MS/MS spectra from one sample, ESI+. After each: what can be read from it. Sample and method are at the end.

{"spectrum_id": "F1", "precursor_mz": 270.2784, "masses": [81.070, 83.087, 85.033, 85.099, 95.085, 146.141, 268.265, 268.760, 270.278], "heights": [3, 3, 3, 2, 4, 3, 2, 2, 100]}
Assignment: Ion formula probably C17H36NO+. RT 8.0 min.

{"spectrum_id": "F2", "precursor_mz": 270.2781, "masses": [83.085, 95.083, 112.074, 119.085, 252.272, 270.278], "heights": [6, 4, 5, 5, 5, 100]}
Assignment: Composition C17H36NO+; not identified further. RT 8.0 min.

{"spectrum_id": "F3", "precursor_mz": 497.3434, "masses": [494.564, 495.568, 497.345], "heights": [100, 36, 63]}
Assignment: Ion formula probably C28H49O7+. A better scan would help confirm this. Much of the strong signal is not assigned to this ion. RT 8.0 min.

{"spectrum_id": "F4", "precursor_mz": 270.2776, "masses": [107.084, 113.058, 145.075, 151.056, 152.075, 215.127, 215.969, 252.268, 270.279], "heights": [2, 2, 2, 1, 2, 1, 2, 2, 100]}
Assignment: Ion formula probably C17H36NO+. A better scan would help confirm this. RT 8.1 min.

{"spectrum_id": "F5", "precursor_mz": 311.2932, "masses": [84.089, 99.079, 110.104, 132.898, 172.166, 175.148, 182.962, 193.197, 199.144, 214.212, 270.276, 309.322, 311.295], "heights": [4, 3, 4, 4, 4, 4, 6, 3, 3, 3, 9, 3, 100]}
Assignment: Ion formula probably C20H39O2+. A better scan would help confirm this. RT 8.1 min.

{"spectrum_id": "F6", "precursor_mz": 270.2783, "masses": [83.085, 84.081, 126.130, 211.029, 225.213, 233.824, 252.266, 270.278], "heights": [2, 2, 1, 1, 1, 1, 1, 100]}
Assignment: Composition C17H36NO+; not identified further. RT 8.1 min.

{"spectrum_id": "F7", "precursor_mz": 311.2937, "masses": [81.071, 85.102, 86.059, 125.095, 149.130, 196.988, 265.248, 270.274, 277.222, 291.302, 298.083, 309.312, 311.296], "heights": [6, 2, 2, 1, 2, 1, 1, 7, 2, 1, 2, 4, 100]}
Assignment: Composition C20H39O2+; not identified further. A better scan would help confirm this. RT 8.1 min.

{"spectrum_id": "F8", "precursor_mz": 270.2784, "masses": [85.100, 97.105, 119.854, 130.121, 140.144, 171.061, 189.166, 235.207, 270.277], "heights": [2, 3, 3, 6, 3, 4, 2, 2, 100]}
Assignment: Ion formula probably C17H36NO+. RT 8.1 min.

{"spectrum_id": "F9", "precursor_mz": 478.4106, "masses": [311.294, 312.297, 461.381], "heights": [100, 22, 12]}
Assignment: Composition C26H56NO6+; not identified further. Much of the strong signal is not assigned to this ion. RT 8.1 min.

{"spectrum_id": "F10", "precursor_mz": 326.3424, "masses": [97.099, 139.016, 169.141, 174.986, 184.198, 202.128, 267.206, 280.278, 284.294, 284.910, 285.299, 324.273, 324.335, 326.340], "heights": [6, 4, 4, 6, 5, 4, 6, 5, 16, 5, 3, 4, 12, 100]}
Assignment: Ion formula probably C21H44NO+. A better scan would help confirm this. RT 8.3 min.

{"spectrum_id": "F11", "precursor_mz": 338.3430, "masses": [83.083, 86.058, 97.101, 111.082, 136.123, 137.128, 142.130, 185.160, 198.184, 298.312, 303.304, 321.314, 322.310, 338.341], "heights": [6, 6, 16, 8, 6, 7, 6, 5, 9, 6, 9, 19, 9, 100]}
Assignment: Probably FA 22:1 amide, C22H43NO, as [M+H]+. RT 8.3 min.

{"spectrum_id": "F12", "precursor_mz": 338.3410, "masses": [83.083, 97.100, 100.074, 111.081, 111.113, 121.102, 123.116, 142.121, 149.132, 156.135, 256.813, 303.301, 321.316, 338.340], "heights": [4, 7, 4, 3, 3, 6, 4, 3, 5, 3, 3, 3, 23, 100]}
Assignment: Tentatively the lipid FA 22:1 amide (C22H43NO, [M+H]+). Estimated probability 0.56. RT 8.3 min.
Peak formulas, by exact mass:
  97.100 = C7H13+
  111.081 = C7H11O+
  121.102 = C9H13+
  123.116 = C9H15+
  149.132 = C11H17+
  321.316 = C22H41O+ (loss of NH3)
  338.340 = C22H44NO+ precursor

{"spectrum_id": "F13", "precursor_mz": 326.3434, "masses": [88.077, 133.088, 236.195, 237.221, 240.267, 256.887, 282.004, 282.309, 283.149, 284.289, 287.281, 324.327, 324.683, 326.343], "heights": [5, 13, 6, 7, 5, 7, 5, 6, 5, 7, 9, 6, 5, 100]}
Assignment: Ion formula probably C21H44NO+. A better scan would help confirm this. RT 8.3 min.

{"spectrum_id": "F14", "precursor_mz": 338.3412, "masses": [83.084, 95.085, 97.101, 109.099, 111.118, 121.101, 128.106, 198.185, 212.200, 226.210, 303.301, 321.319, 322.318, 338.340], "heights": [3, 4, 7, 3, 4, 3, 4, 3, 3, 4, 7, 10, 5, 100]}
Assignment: Composition C22H44NO+; not identified further. RT 8.3 min.

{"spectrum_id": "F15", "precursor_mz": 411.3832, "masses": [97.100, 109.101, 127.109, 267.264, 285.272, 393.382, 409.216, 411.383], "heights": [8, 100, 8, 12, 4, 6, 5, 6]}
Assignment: Composition C26H51O3+; not identified further. A better scan would help confirm this. Estimated probability 0.96. RT 8.3 min.
Structure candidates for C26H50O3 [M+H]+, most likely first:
  4-(oxolan-2-yl)butan-2-yl octadecanoate, CCCCCCCCCCCCCCCCCC(=O)OC(C)CCC1CCCO1: 13%
  6-(oxiran-2-yl)hexyl octadecanoate, CCCCCCCCCCCCCCCCCC(=O)OCCCCCCC1CO1: 4%
  something else: 83%
Peak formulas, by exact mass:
  97.100 = C7H13+
  109.101 = C8H13+
  411.383 = C26H51O3+ precursor

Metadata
Sample origin: Homo sapiens
MS platform: maXis
Study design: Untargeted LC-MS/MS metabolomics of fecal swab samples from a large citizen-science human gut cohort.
Material: feces
Clinical group: unhealthy (not otherwise specified)
Extract: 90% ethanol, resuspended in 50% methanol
Dataset: AmericanGut3K dataset
Tags: Fecal
MassIVE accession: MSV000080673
